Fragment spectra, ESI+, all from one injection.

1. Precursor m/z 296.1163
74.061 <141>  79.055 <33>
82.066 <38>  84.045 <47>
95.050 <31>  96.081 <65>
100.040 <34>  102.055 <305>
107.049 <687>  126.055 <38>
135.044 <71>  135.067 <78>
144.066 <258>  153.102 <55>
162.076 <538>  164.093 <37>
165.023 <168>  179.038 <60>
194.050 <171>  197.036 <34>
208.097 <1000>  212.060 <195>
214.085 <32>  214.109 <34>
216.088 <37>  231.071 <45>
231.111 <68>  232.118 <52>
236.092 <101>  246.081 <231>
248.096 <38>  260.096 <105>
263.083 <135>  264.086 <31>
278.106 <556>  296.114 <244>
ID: Neutral losses: H2O to 278.106, 2 H2O to 260.096. Fragments with one fitting formula: 162.076 C6H12NO4+, 153.102 C8H13N2O+, 144.066 C6H10NO3+, 135.067 C6H7N4+, 107.049 C7H7O+, 102.055 C4H8NO2+, 96.081 C6H10N+. Formula candidates: C11H22NO6S+ (score 0.39, explains 58%). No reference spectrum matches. RT = 510 s

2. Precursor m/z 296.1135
70.066 <39>  74.061 <143>(C3H8NO+)
79.055 <35>  82.066 <38>
84.045 <41>(C4H6NO+)  84.081 <29>
95.050 <32>  96.081 <62>(C6H10N+)
100.040 <40>  100.076 <28>
102.055 <308>(C4H8NO2+)  105.070 <38>
107.049 <642>(C7H7O+)  126.055 <38>
135.044 <69>(C8H7O2+)  135.066 <61>(C5H11O4+)
144.065 <264>(C6H10NO3+)  153.102 <35>
162.076 <553>(C6H12NO4+)  164.093 <62>
165.023 <117>  179.038 <47>
183.112 <36>  194.049 <125>
208.097 <1000>(C11H14NO3+)  212.060 <137>
231.070 <40>  231.111 <47>
232.117 <36>  236.092 <102>(C12H14NO4+)
246.081 <172>  260.096 <85>
263.083 <93>  264.085 <33>
278.106 <458>  296.113 <252>(C14H18NO6+ precursor)
ID: Ion formula probably C14H18NO6+. A better scan would help confirm this. Confidence 0.75. RT = 511 s

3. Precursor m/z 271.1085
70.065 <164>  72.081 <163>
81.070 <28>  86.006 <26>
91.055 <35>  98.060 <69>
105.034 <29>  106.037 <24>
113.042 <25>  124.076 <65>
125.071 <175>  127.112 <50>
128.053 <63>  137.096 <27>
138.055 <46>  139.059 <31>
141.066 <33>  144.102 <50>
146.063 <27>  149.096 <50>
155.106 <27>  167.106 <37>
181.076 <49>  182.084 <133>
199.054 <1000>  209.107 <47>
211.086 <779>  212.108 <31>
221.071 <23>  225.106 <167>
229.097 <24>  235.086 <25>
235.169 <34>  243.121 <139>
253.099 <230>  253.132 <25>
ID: Neutral losses: H2O to 253.099. Fragments with one fitting formula: 149.096 C10H13O+, 125.071 C6H9N2O+, 124.076 C7H10NO+, 98.060 C5H8NO+, 72.081 C4H10N+, 70.065 C4H8N+. Often a marker: 70.065 (proline immonium); isomers are possible. No formula scored well. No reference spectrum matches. RT = 490 s

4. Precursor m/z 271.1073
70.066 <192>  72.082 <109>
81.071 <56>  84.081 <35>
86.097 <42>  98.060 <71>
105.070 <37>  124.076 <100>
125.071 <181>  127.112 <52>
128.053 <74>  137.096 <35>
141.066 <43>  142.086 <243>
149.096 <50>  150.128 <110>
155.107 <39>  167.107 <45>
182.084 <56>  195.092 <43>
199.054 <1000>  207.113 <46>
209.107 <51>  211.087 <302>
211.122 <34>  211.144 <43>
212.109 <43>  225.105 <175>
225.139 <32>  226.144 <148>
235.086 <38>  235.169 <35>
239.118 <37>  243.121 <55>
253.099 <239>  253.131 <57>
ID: Neutral losses: C2H4O2 to 211.087. Fragments with one fitting formula: 142.086 C7H12NO2+, 125.071 C6H9N2O+, 124.076 C7H10NO+, 98.060 C5H8NO+. No formula scored well. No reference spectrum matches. RT = 491 s

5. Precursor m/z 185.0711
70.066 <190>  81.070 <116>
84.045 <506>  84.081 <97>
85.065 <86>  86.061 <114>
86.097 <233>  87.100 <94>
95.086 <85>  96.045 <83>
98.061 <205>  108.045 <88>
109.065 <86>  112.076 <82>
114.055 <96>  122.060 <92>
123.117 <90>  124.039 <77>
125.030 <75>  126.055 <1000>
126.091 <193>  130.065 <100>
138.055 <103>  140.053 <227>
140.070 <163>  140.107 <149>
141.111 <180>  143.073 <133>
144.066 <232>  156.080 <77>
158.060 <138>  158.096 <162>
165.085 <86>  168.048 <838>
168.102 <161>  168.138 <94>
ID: Neutral losses: HCN to 158.060. Fragments with one fitting formula: 130.065 C9H8N+, 95.086 C7H11+, 84.045 C4H6NO+. Often a marker: 84.045 (glutamate or glutamine fragment); isomers are possible. No formula scored well. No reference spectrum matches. RT = 506 s

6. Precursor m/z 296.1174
79.055 <132>(C6H7+)  81.070 <286>(C6H9+)
91.055 <179>(C7H7+)  93.070 <312>(C7H9+)
95.050 <170>(C6H7O+)  95.086 <180>(C7H11+)
105.070 <438>(C8H9+)  107.086 <648>(C8H11+)
108.048 <504>(C3H10NOS+)  109.102 <175>(C8H13+)
119.086 <147>(C9H11+)  121.101 <281>(C9H13+)
125.096 <217>(C8H13O+)  126.055 <162>(C6H8NO2+)
133.101 <803>  135.067 <199>(C6H7N4+)
135.081 <1000>(C9H11O+)  136.062 <185>(C5H6N5+)
145.101 <267>  151.112 <135>
153.027 <188>  153.127 <127>
159.117 <153>  163.112 <294>
167.019 <157>  168.100 <798>
181.076 <274>(C4H13N4O2S+)  191.107 <381>(C10H13N3O+•)
194.080 <138>(C8H10N4O2+•)  196.045 <192>
196.076 <151>  214.055 <218>
237.084 <501>  248.075 <241>
265.079 <136>  280.105 <561>
ID: Ion formula probably C12H18N5O2S+. A better scan would help confirm this. Confidence 0.80. RT = 509 s

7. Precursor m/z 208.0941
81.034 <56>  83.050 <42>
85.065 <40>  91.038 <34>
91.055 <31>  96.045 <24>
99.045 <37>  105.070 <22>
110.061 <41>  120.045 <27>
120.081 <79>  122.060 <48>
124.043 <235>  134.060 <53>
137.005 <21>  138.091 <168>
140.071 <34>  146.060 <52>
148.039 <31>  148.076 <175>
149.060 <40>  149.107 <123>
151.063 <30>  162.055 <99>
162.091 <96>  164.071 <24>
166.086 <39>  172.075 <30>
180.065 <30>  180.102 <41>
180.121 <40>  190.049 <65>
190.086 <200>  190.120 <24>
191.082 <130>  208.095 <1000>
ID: Ion formula probably C9H15NNaO3+. Another ion of the same compound would help confirm this. RT = 495 s

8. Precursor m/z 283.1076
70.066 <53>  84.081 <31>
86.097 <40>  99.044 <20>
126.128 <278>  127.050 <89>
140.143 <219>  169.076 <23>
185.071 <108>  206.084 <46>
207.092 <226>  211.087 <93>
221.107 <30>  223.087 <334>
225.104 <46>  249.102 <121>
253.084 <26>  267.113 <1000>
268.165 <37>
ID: Ion formula C16H15N2O3+; adduct and structure open. A better scan would help confirm this. RT = 493 s

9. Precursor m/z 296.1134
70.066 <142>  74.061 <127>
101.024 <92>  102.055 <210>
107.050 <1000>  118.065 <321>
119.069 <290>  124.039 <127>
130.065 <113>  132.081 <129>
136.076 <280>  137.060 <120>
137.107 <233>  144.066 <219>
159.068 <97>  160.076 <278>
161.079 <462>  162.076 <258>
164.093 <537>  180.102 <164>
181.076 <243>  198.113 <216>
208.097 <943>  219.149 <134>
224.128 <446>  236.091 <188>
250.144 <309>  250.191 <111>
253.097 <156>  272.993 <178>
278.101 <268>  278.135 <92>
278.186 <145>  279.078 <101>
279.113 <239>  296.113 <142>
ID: Fragments with one fitting formula: 164.093 C7H10N5+, 162.076 C6H12NO4+, 144.066 C6H10NO3+, 137.107 C8H13N2+, 136.076 C8H10NO+, 132.081 C9H10N+, 130.065 C9H8N+, 124.039 C6H6NO2+, 118.065 C8H8N+, 107.050 C7H7O+, 102.055 C4H8NO2+, 101.024 C4H5O3+. Often a marker: 136.076 (tyrosine immonium); isomers are possible. No formula scored well. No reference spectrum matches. RT = 486 s

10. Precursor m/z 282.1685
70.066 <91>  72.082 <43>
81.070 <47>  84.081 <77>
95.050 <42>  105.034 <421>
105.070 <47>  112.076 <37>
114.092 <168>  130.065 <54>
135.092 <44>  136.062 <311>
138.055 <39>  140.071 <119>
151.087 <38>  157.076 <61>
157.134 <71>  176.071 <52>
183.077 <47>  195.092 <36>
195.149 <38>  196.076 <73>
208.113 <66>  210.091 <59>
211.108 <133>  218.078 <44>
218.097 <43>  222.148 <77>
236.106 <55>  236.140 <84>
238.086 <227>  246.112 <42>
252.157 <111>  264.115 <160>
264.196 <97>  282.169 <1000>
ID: Neutral losses: C2H4O2 to 222.148. Fragments with one fitting formula: 157.134 C8H17N2O+, 157.076 C10H9N2+, 140.071 C7H10NO2+, 138.055 C7H8NO2+, 136.062 C5H6N5+, 135.092 C8H11N2+, 114.092 C6H12NO+, 112.076 C6H10NO+, 105.070 C8H9+, 84.081 C5H10N+, 81.070 C6H9+. Often a marker: 136.062 (protonated adenine), 84.081 (lysine or pipecolate immonium); isomers are possible. No formula scored well. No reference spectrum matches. RT = 519 s

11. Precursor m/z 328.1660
70.066 <80>(C4H8N+)  72.081 <94>(C4H10N+)
73.066 <33>  84.045 <24>
84.081 <130>(C5H10N+)  86.097 <90>(C5H12N+)
89.060 <43>  100.040 <32>
112.112 <29>  116.071 <34>
117.091 <29>  118.087 <38>
120.081 <37>  130.065 <53>(C9H8N+)
133.086 <27>  164.070 <36>
166.086 <35>  169.076 <48>(C11H9N2+)
181.097 <1000>(C9H13N2O2+)  183.113 <27>
197.071 <38>  210.091 <29>
227.118 <53>(C14H15N2O+)  253.998 <39>
255.126 <79>  257.141 <27>
258.149 <42>(C16H20NO2+)  264.157 <40>
268.132 <24>  269.130 <36>
282.159 <37>  287.139 <35>
310.116 <33>  310.154 <31>
310.180 <45>  328.165 <475>(C18H22N3O3+ precursor)
ID: Ion formula probably C18H22N3O3+. A better scan would help confirm this. Confidence 0.70. RT = 510 s

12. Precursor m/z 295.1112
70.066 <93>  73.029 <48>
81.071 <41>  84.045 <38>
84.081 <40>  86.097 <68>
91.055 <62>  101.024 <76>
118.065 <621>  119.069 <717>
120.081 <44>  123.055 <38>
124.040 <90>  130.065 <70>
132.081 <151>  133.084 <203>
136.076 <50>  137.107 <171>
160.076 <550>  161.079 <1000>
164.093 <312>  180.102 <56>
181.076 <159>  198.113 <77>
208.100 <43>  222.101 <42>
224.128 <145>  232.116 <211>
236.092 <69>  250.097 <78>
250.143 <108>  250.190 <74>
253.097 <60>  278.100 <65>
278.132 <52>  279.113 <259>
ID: Fragments with one fitting formula: 164.093 C7H10N5+, 137.107 C8H13N2+, 132.081 C9H10N+, 130.065 C9H8N+, 124.040 C6H6NO2+, 118.065 C8H8N+, 101.024 C4H5O3+, 91.055 C7H7+, 86.097 C5H12N+. No formula scored well. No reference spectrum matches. RT = 484 s

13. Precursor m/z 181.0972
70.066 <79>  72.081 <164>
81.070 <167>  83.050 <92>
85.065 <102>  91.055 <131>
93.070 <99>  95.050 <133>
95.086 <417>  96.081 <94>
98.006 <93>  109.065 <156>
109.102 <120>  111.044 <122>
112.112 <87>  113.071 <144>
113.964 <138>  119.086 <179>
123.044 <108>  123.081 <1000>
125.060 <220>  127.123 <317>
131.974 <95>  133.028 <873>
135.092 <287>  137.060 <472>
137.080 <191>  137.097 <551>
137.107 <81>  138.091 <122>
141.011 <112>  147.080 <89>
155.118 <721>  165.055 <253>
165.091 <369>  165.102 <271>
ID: Ion formula probably C9H13N2O2+. RT = 500 s

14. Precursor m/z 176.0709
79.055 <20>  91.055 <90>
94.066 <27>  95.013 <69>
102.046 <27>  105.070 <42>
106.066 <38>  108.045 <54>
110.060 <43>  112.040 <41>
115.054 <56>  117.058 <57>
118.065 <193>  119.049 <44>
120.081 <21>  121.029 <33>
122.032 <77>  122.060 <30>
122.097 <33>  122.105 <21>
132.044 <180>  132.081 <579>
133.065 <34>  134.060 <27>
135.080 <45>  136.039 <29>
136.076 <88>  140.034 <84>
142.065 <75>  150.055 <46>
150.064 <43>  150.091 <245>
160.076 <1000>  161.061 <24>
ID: Ion formula C10H10NO2+; adduct and structure open. RT = 518 s

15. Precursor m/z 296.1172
81.058 <51>  84.081 <79>(C5H10N+)
85.065 <43>(C5H9O+)  96.081 <167>(C6H10N+)
99.027 <49>(C5H7S+)  135.066 <218>(C6H7N4+)
164.093 <40>(C7H10N5+)  165.023 <453>(C6H5N4S+)
174.077 <83>(C8H8N5+)  179.038 <141>(C7H7N4S+)
183.113 <667>(C9H15N2O2+)  190.072 <55>(C8H8N5O+)
194.049 <407>(C7H8N5S+)  196.065 <43>(C7H10N5S+)
196.095 <43>  197.037 <104>(C6H7N5OS+•)
199.098 <56>(C11H11N4+)  200.093 <57>(C10H10N5+)
212.060 <336>(C7H10N5OS+)  214.085 <75>
214.109 <92>(C11H12N5+)  216.088 <81>(C10H10N5O+)
231.070 <121>(C11H11N4S+)  231.111 <131>(C11H13N5O+•)
232.118 <106>  245.073 <52>
246.081 <612>(C11H12N5S+)  248.095 <63>
249.080 <47>(C11H13N4OS+)  250.109 <48>
250.191 <73>  260.096 <202>(C12H14N5S+)
263.083 <263>(C11H13N5OS+•)  278.107 <1000>(C12H16N5OS+)
281.094 <51>  296.116 <362>(C12H18N5O2S+ precursor)
ID: Ion formula probably C12H18N5O2S+. Confidence 0.81. RT = 505 s

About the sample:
Species: Streptomyces scabies
Instrument: Q Exactive
Extract: methanol
Genotype: wild type
Medium: MYM
Title: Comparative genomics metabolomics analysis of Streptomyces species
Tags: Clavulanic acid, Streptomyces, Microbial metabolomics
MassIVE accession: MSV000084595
